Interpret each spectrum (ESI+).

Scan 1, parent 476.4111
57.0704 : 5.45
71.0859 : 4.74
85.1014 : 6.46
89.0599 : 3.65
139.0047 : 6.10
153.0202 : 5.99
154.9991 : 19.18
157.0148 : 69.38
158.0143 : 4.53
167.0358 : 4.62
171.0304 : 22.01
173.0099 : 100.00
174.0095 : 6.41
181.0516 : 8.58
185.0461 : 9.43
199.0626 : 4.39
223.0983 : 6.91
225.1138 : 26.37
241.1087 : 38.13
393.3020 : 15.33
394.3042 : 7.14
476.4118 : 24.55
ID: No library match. No confident formula. Fragments with one fitting formula: 85.1014 C6H13+, 57.0704 C4H9+. Retention 480 s.

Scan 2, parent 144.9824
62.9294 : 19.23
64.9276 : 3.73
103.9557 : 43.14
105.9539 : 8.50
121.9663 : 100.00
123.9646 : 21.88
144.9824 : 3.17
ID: Reads as inorganic or metal-containing ion. Retention 507 s.

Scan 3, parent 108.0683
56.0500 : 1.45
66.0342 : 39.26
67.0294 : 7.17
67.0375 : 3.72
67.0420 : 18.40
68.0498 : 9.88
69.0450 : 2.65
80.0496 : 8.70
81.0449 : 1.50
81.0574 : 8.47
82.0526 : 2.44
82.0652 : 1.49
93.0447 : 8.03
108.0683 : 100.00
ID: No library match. No confident formula. Mass differences fit HCN to 81.0574. Fragments with one fitting formula: 93.0447 C5H5N2+, 80.0496 C5H6N+, 69.0450 C3H5N2+, 68.0498 C4H6N+, 67.0294 C3H3N2+, 66.0342 C4H4N+. Retention 493 s.

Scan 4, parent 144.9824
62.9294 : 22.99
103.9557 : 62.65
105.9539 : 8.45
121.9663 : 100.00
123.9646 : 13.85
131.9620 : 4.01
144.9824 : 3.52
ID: Reads as inorganic or metal-containing ion. Retention 497 s.

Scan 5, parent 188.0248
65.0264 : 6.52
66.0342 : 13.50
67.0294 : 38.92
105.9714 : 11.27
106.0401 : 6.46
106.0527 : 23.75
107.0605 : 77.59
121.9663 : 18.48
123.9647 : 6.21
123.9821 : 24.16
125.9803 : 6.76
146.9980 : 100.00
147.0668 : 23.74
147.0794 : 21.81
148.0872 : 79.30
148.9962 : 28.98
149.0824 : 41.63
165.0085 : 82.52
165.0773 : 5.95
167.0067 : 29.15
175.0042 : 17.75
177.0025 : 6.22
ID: Probably not a sample metabolite as such: iron adduct ion, FeC5H12N2O2+. Retention 486 s.

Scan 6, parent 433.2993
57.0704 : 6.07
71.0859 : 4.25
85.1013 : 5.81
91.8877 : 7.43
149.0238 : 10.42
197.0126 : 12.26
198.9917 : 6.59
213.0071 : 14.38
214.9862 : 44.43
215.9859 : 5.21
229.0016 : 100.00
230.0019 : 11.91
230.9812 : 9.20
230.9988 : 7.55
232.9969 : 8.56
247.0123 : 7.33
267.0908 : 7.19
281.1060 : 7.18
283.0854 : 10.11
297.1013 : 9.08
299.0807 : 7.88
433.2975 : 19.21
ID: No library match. No confident formula. Fragments with one fitting formula: 85.1013 C6H13+, 57.0704 C4H9+. Retention 476 s.

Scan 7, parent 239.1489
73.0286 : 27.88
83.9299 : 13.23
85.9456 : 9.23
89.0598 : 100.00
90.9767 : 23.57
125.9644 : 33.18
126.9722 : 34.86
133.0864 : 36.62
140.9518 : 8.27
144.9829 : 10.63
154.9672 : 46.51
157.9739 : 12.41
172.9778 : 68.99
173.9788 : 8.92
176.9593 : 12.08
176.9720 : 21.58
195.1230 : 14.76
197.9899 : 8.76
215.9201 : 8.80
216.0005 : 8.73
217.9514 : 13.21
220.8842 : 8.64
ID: [M+H]+ of C10H22O6; a weak lead is pentaethylene glycol, OCCOCCOCCOCCOCCO or something close to it. Much of the strong signal is not assigned to this ion. Retention 508 s.

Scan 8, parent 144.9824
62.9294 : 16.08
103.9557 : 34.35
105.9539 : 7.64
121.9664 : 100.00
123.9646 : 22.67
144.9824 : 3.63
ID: Reads as inorganic or metal-containing ion. Retention 476 s.

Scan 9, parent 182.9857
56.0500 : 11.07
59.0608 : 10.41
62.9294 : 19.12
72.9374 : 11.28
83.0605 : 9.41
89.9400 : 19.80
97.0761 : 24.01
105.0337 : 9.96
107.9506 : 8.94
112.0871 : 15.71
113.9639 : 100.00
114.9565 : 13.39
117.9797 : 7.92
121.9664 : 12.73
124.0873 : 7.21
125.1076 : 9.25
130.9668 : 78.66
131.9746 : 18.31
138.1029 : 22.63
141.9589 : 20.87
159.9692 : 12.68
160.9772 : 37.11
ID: Reads as inorganic or metal-containing ion. Retention 490 s.

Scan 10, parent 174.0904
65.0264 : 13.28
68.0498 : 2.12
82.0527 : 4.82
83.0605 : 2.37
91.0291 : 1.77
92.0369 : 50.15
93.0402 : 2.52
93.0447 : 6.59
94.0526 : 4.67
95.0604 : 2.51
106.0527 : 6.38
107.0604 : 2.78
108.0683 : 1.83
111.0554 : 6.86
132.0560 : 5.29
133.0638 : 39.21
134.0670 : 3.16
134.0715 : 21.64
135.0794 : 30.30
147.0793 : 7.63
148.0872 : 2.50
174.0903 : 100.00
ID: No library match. No confident formula. Mass differences fit HCN to 147.0793. Fragments with one fitting formula: 134.0715 C7H8N3+, 132.0560 C7H6N3+, 107.0604 C6H7N2+. Retention 474 s.

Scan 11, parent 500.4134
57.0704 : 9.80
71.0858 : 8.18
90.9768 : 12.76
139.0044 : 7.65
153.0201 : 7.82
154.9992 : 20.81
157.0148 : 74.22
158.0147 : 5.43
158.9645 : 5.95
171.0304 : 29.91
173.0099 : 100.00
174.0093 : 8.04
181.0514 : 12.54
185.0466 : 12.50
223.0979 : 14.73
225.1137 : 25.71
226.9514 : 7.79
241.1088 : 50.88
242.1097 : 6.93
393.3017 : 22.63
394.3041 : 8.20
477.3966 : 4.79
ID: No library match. No confident formula. Fragments with one fitting formula: 71.0858 C5H11+, 57.0704 C4H9+. Retention 493 s.

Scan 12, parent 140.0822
56.0500 : 8.56 C3H6N+
57.0452 : 4.91 C2H5N2+
58.0292 : 12.60 C2H4NO+
58.0656 : 3.49
59.0609 : 4.36 C2H7N2+
68.0498 : 3.67
71.0607 : 6.45 C3H7N2+
81.0449 : 9.23 C4H5N2+
82.0653 : 4.80 C5H8N+
95.0604 : 22.63 C5H7N2+
97.0761 : 7.59 C5H9N2+
98.0713 : 100.00 C4H8N3+
99.0554 : 13.31 C4H7N2O+
99.0747 : 6.44
99.0917 : 5.70
100.0505 : 15.08 C3H6N3O+
108.0683 : 9.72
113.0711 : 5.43 C5H9N2O+
122.0715 : 50.98 C6H8N3+
123.0748 : 8.16
123.0919 : 7.70
140.0822 : 28.17 C6H10N3O+ (precursor)
ID: C6H10N3O+; most likely C6H9N3O as [M+H]+. No structure assigned. Retention 489 s.

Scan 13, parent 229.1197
89.9399 : 7.26
106.0401 : 29.22 C5H4N3+
107.0606 : 6.48 C6H7N2+
121.9664 : 6.52
122.0715 : 7.49 C6H8N3+
130.9668 : 20.84
132.9650 : 6.92
146.9981 : 20.29
147.0668 : 77.93 C7H7N4+
147.0792 : 17.68 C8H9N3+•
148.0871 : 6.67 C8H10N3+
149.0824 : 9.34 C7H9N4+
161.0822 : 6.87 C8H9N4+
163.0977 : 6.14 C8H11N4+
165.0086 : 14.60
187.0982 : 38.53 C10H11N4+
188.0248 : 6.46
188.0940 : 26.83 C9H10N5+
188.1062 : 100.00 C10H12N4+•
206.0182 : 7.40
206.0352 : 6.62
229.1198 : 16.38 C11H13N6+ (precursor)
ID: Tentative composition C11H13N6+. The call may need more than this one scan. Retention 478 s.

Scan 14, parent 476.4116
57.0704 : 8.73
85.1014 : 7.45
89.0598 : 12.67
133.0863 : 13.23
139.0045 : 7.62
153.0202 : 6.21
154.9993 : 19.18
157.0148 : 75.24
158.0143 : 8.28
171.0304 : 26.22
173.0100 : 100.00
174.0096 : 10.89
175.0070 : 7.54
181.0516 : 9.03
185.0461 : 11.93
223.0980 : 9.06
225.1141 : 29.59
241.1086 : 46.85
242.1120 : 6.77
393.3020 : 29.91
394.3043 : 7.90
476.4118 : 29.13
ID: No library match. No confident formula. Fragments with one fitting formula: 133.0863 C6H13O3+, 89.0598 C4H9O2+, 85.1014 C6H13+, 57.0704 C4H9+. Retention 491 s.

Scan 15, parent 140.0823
56.0500 : 7.42 C3H6N+
57.0452 : 4.97 C2H5N2+
58.0292 : 11.22 C2H4NO+
58.0656 : 3.85
59.0609 : 3.99
71.0607 : 8.64 C3H7N2+
81.0449 : 8.29 C4H5N2+
82.0653 : 4.67 C5H8N+
95.0604 : 22.92 C5H7N2+
97.0761 : 7.26 C5H9N2+
98.0713 : 100.00 C4H8N3+
99.0553 : 13.99 C4H7N2O+
99.0748 : 4.14
99.0917 : 4.62
100.0505 : 11.22 C3H6N3O+
108.0683 : 8.51
112.0871 : 3.87
113.0711 : 5.37 C5H9N2O+
122.0715 : 45.09 C6H8N3+
123.0748 : 4.24
123.0918 : 6.34
140.0822 : 30.30 C6H10N3O+ (precursor)
ID: C6H10N3O+; most likely C6H9N3O as [M+H]+. No structure assigned. Retention 478 s.

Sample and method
Mass spectrometer: Q Exactive
Study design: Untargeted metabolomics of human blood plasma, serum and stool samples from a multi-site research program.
Run type: blank
Data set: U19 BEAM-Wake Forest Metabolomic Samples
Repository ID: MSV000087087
